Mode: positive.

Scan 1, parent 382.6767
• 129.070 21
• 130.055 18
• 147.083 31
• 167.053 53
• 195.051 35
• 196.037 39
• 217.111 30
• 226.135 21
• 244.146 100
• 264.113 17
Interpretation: Fragments with one fitting formula: 129.070 C10H9+. No confident formula. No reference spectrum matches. RT = 2.4 min

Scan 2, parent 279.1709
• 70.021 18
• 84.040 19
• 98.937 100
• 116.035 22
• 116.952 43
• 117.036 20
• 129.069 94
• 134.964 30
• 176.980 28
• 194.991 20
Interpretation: Fragments with one fitting formula: 116.035 C4H6NO3+. No confident formula. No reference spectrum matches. RT = 2.4 min

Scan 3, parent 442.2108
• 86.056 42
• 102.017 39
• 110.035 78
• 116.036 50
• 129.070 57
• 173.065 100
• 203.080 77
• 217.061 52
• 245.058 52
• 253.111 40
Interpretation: Fragments with one fitting formula: 129.070 C10H9+, 110.035 C4H4N3O+. No confident formula. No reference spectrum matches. RT = 2.6 min

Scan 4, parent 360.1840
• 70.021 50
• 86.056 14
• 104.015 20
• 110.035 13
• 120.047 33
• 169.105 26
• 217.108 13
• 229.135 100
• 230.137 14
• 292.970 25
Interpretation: Fragments with one fitting formula: 110.035 C4H4N3O+. No confident formula. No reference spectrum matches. RT = 2.6 min

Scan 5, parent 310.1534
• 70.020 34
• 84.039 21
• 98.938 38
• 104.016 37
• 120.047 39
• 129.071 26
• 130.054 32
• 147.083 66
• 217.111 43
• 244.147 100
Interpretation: Fragments with one fitting formula: 129.071 C10H9+. No confident formula. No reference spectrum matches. RT = 2.6 min

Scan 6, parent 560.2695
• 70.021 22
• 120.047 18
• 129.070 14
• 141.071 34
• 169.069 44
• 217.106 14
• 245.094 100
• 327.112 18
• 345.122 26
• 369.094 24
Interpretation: Fragments with one fitting formula: 141.071 C11H9+, 129.070 C10H9+. No confident formula. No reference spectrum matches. RT = 2.7 min

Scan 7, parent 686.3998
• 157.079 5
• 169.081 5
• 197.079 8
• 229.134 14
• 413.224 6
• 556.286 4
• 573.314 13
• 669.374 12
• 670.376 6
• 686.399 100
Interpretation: Precursor loses NH3 to 669.374. No confident formula. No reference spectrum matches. RT = 3.0 min

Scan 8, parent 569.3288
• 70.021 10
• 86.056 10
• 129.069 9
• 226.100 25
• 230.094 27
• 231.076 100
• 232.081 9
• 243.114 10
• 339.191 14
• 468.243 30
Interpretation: Fragments with one fitting formula: 129.069 C10H9+. No confident formula. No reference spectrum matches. RT = 3.1 min

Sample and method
Organism: Paenibacillus
Mass spectrometer: impact HD
Medium: BHI
Time: 96 h
Material: bacterial culture extract
Study: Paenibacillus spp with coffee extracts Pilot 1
Keywords: Paenibacillus, Coffee
